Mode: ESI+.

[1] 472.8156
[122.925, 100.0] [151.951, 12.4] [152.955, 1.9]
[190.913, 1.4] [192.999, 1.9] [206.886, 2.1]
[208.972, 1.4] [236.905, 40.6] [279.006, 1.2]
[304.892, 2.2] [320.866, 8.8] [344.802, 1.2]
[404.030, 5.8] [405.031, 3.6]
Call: Reads as inorganic or metal-containing ion. Elutes at 62 s.

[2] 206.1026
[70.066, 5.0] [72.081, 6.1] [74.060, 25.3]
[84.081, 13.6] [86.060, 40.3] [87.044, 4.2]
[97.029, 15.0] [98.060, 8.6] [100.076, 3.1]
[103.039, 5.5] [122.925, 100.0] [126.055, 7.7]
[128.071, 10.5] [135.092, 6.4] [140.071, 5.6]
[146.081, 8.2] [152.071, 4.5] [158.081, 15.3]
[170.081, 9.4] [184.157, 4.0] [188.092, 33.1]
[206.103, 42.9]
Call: Neutral losses: H2O to 188.092, C5H8O4 to 74.060. Assigned ions: 188.092 C8H14NO4+, 86.060 C4H8NO+, 74.060 C3H8NO+. Composition C8H16NO5+; not identified further. Elutes at 63 s.

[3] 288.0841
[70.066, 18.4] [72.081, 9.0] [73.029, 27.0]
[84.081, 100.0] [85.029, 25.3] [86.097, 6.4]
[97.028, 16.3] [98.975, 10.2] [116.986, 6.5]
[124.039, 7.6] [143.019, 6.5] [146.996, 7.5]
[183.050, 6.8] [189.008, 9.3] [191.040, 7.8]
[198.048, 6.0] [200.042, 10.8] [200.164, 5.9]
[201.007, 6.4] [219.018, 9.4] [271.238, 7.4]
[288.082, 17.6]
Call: Small ions: 97.028 C5H5O2+, 86.097 C5H12N+, 85.029 C4H5O2+, 84.081 C5H10N+, 73.029 C3H5O2+, 72.081 C4H10N+, 70.066 C4H8N+. Commonly read as 84.081 (lysine or pipecolate immonium), 70.066 (proline immonium), though other structures fit. No confident formula. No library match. Elutes at 82 s.

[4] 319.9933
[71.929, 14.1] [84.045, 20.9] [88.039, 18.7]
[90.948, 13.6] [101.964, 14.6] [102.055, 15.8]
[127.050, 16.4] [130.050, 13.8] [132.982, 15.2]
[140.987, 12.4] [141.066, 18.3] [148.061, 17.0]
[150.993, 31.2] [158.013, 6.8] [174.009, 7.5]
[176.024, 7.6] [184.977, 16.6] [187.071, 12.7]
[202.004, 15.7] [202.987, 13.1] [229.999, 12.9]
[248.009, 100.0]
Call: Reads as iron adduct ion (FeC8H12N2O8+). Elutes at 88 s.

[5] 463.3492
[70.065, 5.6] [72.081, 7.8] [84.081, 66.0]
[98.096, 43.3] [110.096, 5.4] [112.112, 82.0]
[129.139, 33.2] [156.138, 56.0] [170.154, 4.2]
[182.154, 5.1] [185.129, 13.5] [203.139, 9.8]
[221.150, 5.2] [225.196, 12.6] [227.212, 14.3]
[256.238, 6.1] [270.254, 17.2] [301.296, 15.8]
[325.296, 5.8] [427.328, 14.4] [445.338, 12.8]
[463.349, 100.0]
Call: Neutral losses: H2O to 445.338, 2 H2O to 427.328, C6H10O5 to 301.296. Small ions: 156.138 C9H18NO+, 129.139 C7H17N2+, 112.112 C7H14N+, 110.096 C7H12N+, 98.096 C6H12N+, 84.081 C5H10N+, 72.081 C4H10N+, 70.065 C4H8N+. Commonly read as 84.081 (lysine or pipecolate immonium), though other structures fit. Formula candidates: C22H47N4O6+ 0.46. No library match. Elutes at 102 s.

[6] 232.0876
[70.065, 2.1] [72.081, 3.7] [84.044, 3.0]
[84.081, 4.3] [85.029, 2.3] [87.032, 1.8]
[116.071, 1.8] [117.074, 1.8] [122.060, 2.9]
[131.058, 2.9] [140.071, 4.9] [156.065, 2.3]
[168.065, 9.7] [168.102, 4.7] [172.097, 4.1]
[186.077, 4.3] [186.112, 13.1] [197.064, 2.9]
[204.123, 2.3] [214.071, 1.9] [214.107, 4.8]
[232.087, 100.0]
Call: No confident formula. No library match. Elutes at 104 s.

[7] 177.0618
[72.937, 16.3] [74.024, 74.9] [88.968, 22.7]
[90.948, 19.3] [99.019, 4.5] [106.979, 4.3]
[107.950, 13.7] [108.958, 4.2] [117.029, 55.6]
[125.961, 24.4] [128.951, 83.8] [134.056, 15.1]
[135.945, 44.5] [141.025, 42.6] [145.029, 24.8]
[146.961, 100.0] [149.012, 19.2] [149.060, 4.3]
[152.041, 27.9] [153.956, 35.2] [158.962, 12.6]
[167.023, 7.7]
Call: Neutral losses: HNCO to 134.056. Fragment formulas: 134.056 C3H8N3O3+, 117.029 C3H5N2O3+, 99.019 C3H3N2O2+, 74.024 C2H4NO2+. C4H9N4O4+; most likely C4H8N4O4 as [M+H]+. No structure assigned. Much of the strong signal is not assigned to this ion. Elutes at 135 s.

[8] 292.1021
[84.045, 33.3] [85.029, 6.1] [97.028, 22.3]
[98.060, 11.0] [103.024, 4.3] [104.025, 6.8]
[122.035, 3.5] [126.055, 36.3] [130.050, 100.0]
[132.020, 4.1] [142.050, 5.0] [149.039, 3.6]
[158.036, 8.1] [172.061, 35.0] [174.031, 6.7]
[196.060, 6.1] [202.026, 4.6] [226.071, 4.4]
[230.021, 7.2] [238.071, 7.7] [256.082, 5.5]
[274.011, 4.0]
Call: Neutral losses: C6H10O5 to 130.050. Main product ions: 172.061 C7H10NO4+, 130.050 C5H8NO3+, 126.055 C6H8NO2+, 84.045 C4H6NO+. C11H18NO8+; most likely C11H17NO8 as [M+H]+. No structure assigned. Elutes at 149 s.
Ranked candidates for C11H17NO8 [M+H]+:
  N-Fructosyl pyroglutamate, O=C(O)C1CCC(=O)N1CC1(O)OC(CO)C(O)C1O 11%
  O=C(O)C1CCC(=O)N1C1OC(CO)C(O)C(O)C1O (in silico) 5%
  O=C(O)C1CCC(=O)N1C1(CO)OC(CO)C(O)C1O 4%
  none of these 80%

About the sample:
Species: Solanum lycopersicum
Mass spectrometer: Q Exactive
Preparation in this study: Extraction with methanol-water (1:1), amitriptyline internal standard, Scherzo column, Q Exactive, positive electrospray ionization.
Extract: methanol-water (1:1)
Material: Seedling
Time: 1 days post planting
Method: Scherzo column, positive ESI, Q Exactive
Dataset: Tomato Endophyte Positive Mode
